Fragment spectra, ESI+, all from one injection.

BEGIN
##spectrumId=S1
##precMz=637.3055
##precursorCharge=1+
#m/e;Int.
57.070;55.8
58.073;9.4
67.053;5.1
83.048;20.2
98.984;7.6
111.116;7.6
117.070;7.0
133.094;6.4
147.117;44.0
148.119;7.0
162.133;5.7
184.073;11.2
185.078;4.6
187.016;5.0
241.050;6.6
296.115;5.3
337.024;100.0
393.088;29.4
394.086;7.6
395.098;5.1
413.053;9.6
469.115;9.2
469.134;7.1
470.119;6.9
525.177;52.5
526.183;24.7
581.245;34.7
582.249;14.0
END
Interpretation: Tentative composition C33H51O8P2+. tR 427 s.
Assigned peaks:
57.070 = C4H9+
98.984 = H4O4P+
111.116 = C8H15+
117.070 = C9H9+
147.117 = C11H15+
184.073 = C9H12O4+•
187.016 = C7H8O4P+
241.050 = C14H9O4+
337.024 = C11H15O8P2+
393.088 = C15H23O8P2+
413.053 = C17H19O8P2+
469.115 = C21H27O8P2+
525.177 = C25H35O8P2+
581.245 = C29H43O8P2+

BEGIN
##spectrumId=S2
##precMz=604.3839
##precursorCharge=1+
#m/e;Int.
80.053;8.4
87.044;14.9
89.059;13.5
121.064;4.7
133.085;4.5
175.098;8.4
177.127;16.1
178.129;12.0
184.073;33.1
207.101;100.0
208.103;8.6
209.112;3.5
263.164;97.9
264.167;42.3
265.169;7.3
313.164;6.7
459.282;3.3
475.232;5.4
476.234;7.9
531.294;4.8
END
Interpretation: Small ions: 89.059 C4H9O2+, 87.044 C4H7O2+. tR 429 s.

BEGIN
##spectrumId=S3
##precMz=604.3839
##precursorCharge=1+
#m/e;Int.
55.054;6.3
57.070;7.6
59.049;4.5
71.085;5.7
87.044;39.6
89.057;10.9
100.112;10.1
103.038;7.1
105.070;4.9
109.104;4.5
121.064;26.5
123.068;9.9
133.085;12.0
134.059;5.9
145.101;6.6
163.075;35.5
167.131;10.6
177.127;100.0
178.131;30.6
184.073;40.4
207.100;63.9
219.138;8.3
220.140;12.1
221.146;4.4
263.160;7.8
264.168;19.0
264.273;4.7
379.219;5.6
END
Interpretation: Small ions: 145.101 C11H13+, 100.112 C6H14N+, 87.044 C4H7O2+, 71.085 C5H11+, 57.070 C4H9+, 55.054 C4H7+. tR 429 s.

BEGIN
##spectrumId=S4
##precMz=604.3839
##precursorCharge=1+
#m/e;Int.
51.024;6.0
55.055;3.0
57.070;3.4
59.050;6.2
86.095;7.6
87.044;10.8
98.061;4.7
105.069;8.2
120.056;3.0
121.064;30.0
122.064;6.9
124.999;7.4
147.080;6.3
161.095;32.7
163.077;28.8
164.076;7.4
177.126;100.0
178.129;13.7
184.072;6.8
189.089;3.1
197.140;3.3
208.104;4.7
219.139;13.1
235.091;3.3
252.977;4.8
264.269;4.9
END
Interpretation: Tentatively Cc1cc(CCC(=O)OCCOCCOCCOC(=O)CCc2cc(C)c(O)c(C(C)(C)C)c2)cc(C(C)(C)C)c1O (C34H50O8, [M+NH4]+). This scan alone may not settle the call. tR 429 s.
Chance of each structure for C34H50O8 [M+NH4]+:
Cc1cc(CCC(=O)OCCOCCOCCOC(=O)CCc2cc(C)c(O)c(C(C)(C)C)c2)cc(C(C)(C)C)c1O (65%)
Cc1cc(O)c(C(C)(C)C)cc1CCC(=O)OCCOCCOCCOC(=O)CCc1cc(C(C)(C)C)c(O)cc1C (3%)
CCCCc1cc(CCC(=O)OCCOCCOCCOC(=O)CCc2cc(C)c(O)c(CCCC)c2)cc(C)c1O (3%)
none of these (29%)
Assigned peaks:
59.050 = C3H7O+
87.044 = C4H7O2+
121.064 = C8H9O+
147.080 = C10H11O+
177.126 = C12H17O+
219.139 = C14H19O2+
264.269 = C18H34N+

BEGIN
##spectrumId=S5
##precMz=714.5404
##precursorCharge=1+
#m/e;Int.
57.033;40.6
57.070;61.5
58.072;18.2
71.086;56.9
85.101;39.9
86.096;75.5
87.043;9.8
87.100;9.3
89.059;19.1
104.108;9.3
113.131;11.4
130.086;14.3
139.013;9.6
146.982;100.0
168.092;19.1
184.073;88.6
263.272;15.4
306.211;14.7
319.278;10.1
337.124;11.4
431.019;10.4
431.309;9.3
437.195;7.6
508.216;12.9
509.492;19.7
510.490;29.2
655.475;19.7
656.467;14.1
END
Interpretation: Tentative composition C38H78NNaO7P+. tR 432 s.
Assigned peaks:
57.033 = C3H5O+
57.070 = C4H9+
71.086 = C5H11+
85.101 = C6H13+
86.096 = C5H12N+
104.108 = C5H14NO+
130.086 = C6H12NO2+
146.982 = C2H5NaO4P+
168.092 = C13H12+•
509.492 = C33H65O3+
510.490 = C32H64NO3+

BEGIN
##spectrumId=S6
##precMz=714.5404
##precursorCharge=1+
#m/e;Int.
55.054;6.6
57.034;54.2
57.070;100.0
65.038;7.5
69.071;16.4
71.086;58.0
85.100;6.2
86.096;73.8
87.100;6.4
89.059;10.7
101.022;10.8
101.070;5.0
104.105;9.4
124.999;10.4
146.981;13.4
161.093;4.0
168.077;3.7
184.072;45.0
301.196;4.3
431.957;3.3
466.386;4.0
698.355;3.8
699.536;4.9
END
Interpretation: Tentative composition C38H78NNaO7P+. Likely class: Glycerophospholipids. tR 432 s.
Assigned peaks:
55.054 = C4H7+
57.034 = C3H5O+
57.070 = C4H9+
65.038 = C5H5+
71.086 = C5H11+
85.100 = C6H13+
86.096 = C5H12N+
146.981 = C2H5NaO4P+
466.386 = C26H53NNaO4+

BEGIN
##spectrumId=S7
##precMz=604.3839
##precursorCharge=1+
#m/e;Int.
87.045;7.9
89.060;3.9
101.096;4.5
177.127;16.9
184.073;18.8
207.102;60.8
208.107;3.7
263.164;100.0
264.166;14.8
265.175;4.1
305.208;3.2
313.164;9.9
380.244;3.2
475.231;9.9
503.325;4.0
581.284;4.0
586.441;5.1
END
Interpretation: Likely Cc1cc(CCC(=O)OCCOCCOCCOC(=O)CCc2cc(C)c(O)c(C(C)(C)C)c2)cc(C(C)(C)C)c1O (C34H50O8, [M+NH4]+). tR 433 s.
Chance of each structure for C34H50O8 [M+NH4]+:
Cc1cc(CCC(=O)OCCOCCOCCOC(=O)CCc2cc(C)c(O)c(C(C)(C)C)c2)cc(C(C)(C)C)c1O (71%)
Cc1cc(O)c(C(C)(C)C)cc1CCC(=O)OCCOCCOCCOC(=O)CCc1cc(C(C)(C)C)c(O)cc1C (5%)
none of these (24%)
Assigned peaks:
87.045 = C4H7O2+
101.096 = C6H13O+
177.127 = C12H17O+ (*Cc1cc(C)c(O)c(C(C)(C)C)c1)
184.073 = C9H12O4+•
207.102 = C12H15O3+
263.164 = C16H23O3+ (*CCOC(=O)CCc1cc(C)c(O)c(C(C)(C)C)c1)
313.164 = C16H25O6+
475.231 = C26H35O8+

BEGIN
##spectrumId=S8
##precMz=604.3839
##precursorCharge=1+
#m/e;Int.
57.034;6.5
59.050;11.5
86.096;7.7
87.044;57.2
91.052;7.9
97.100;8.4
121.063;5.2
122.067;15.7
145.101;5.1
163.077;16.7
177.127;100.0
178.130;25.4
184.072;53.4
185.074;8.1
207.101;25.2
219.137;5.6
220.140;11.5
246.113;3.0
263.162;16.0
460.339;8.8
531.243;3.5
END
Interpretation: Small ions: 145.101 C11H13+, 87.044 C4H7O2+, 86.096 C5H12N+, 57.034 C3H5O+. tR 433 s.

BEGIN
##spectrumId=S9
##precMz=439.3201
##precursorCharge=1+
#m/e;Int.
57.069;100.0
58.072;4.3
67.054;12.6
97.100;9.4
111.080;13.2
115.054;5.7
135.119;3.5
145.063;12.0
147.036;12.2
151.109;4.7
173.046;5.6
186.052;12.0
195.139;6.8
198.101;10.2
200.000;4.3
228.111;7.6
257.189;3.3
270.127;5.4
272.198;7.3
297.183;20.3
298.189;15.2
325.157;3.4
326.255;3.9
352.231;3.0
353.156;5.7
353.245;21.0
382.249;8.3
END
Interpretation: Tentative composition C29H43O3+. tR 434 s.
Assigned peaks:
57.069 = C4H9+
67.054 = C5H7+
97.100 = C7H13+
111.080 = C7H11O+
115.054 = C9H7+
297.183 = C20H25O2+

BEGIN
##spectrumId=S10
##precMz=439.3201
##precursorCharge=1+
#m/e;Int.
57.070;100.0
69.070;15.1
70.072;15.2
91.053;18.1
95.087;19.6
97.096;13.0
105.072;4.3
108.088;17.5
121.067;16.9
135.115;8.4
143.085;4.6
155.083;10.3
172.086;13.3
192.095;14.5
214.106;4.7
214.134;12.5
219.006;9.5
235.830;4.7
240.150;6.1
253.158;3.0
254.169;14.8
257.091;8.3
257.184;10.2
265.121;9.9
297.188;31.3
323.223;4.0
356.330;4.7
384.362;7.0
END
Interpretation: Tentative composition C29H43O3+. This scan alone may not settle the call. tR 434 s.

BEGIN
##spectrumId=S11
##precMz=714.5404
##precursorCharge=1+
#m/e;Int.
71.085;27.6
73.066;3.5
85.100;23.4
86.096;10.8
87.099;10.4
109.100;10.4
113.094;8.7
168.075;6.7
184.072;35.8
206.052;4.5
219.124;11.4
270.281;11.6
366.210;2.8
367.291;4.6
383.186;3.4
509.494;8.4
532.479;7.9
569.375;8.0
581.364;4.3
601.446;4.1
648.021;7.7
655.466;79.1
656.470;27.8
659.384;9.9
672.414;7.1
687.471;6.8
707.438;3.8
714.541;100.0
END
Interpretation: A weak lead: LPC 30:0 or its isomer PC O-30:0, C38H78NO7P, [M+Na]+. tR 434 s.
Assigned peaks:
71.085 = C5H11+
86.096 = C5H12N+
184.072 = C9H12O4+•
509.494 = C33H65O3+
655.466 = C35H69NaO7P+
714.541 = C38H78NNaO7P+ (precursor)

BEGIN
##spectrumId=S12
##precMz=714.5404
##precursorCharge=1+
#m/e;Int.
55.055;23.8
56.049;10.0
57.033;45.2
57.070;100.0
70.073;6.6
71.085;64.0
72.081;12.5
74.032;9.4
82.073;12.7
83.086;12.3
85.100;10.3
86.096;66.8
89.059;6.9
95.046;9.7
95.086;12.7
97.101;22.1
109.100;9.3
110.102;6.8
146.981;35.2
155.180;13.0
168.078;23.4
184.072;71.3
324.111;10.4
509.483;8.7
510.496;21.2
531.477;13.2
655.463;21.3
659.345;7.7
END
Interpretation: Tentative composition C38H78NNaO7P+. Likely class: Glycerophospholipids. tR 434 s.
Assigned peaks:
55.055 = C4H7+
56.049 = C3H6N+
57.033 = C3H5O+
57.070 = C4H9+
71.085 = C5H11+
72.081 = C4H10N+
83.086 = C6H11+
85.100 = C6H13+
86.096 = C5H12N+
95.046 = C4H8NaO+
95.086 = C7H11+
97.101 = C7H13+
109.100 = C8H13+
155.180 = C11H23+
655.463 = C35H69NaO7P+

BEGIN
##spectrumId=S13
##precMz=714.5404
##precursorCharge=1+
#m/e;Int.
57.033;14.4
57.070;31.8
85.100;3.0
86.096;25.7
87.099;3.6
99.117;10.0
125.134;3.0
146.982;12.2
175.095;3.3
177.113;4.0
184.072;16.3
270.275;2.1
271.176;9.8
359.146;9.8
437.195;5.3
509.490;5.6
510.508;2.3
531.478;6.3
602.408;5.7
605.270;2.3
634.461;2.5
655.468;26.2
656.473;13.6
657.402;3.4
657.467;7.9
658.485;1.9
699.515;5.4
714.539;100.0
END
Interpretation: Probably PC O-30:0, C38H78NO7P, as [M+Na]+. tR 435 s.
Assigned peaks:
57.033 = C3H5O+
57.070 = C4H9+
86.096 = C5H12N+
99.117 = C7H15+
146.982 = C2H5NaO4P+
175.095 = C8H15O4+
531.478 = C35H63O3+
655.468 = C35H69NaO7P+
714.539 = C38H78NNaO7P+ (precursor)

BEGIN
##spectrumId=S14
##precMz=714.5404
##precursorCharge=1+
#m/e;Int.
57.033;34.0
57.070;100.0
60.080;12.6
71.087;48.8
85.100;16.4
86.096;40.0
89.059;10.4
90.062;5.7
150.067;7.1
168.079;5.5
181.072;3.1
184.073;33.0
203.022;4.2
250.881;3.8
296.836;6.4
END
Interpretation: Tentative composition C38H78NNaO7P+. tR 435 s.
Assigned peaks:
57.033 = C3H5O+
57.070 = C4H9+
60.080 = C3H10N+
86.096 = C5H12N+

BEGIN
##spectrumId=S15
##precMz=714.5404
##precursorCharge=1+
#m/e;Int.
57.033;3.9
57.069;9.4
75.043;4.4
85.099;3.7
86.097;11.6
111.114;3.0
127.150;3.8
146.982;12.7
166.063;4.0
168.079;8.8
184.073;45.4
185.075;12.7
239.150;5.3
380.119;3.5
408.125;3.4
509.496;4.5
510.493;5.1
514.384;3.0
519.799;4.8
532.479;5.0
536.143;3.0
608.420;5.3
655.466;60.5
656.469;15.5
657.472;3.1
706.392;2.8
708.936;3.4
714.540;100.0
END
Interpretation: Ion C38H78NNaO7P+, likely [M+Na]+ of C38H78NO7P; structure open. tR 438 s.
Assigned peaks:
57.033 = C3H5O+
57.069 = C4H9+
86.097 = C5H12N+
146.982 = C2H5NaO4P+
514.384 = C25H57NO7P+
655.466 = C35H69NaO7P+
714.540 = C38H78NNaO7P+ (precursor)

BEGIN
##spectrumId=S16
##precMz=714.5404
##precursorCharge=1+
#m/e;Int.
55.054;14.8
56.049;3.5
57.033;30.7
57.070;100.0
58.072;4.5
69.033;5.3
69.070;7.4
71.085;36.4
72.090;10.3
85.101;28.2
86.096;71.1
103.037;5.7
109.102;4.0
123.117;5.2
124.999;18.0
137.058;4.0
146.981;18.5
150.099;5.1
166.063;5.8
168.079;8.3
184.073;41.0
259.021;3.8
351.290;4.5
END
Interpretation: Tentative composition C38H78NNaO7P+. Likely class: Glycerophospholipids. tR 438 s.
Assigned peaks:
55.054 = C4H7+
57.033 = C3H5O+
57.070 = C4H9+
69.033 = C4H5O+
69.070 = C5H9+
71.085 = C5H11+
85.101 = C6H13+
86.096 = C5H12N+
123.117 = C9H15+
146.981 = C2H5NaO4P+
168.079 = C5H15NO3P+
351.290 = C22H39O3+

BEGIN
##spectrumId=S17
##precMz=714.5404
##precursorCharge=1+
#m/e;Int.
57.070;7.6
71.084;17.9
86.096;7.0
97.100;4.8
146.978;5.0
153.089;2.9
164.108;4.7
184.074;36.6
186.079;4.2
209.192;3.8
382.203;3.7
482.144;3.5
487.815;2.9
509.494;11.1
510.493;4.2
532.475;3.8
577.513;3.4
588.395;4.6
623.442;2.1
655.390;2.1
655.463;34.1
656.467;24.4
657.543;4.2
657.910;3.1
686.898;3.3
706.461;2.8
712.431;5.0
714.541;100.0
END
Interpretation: Tentative composition C38H78NNaO7P+. tR 442 s.
Assigned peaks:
57.070 = C4H9+
86.096 = C5H12N+
153.089 = C7H14NaO2+
164.108 = C10H14NO+
509.494 = C33H65O3+
655.463 = C35H69NaO7P+
714.541 = C38H78NNaO7P+ (precursor)

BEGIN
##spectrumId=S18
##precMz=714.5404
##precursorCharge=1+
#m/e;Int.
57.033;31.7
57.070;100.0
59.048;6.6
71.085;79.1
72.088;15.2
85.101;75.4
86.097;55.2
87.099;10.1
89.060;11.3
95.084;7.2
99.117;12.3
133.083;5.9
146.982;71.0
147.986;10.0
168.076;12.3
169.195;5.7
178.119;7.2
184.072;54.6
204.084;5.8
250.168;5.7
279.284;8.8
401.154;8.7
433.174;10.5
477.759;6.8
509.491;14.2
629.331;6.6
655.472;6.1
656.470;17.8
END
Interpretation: Tentative composition C38H78NNaO7P+. tR 442 s.
Assigned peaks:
57.033 = C3H5O+
57.070 = C4H9+
59.048 = C3H7O+
71.085 = C5H11+
85.101 = C6H13+
86.097 = C5H12N+
99.117 = C7H15+
146.982 = C2H5NaO4P+
169.195 = C12H25+
178.119 = C9H17NNaO+
509.491 = C33H65O3+

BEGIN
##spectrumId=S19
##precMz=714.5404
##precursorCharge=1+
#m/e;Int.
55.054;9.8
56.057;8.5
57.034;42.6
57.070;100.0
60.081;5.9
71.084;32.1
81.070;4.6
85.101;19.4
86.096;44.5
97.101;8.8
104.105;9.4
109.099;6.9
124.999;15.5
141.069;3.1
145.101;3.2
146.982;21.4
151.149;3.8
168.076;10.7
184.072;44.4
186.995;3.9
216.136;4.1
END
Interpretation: Tentative composition C38H78NNaO7P+. tR 442 s.
Assigned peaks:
55.054 = C4H7+
57.034 = C3H5O+
57.070 = C4H9+
60.081 = C3H10N+
81.070 = C6H9+
85.101 = C6H13+
86.096 = C5H12N+
97.101 = C7H13+
146.982 = C2H5NaO4P+
184.072 = C9H12O4+•

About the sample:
Species: Tunicata
MS platform: 6545 Q-TOF LC/MS
Preparation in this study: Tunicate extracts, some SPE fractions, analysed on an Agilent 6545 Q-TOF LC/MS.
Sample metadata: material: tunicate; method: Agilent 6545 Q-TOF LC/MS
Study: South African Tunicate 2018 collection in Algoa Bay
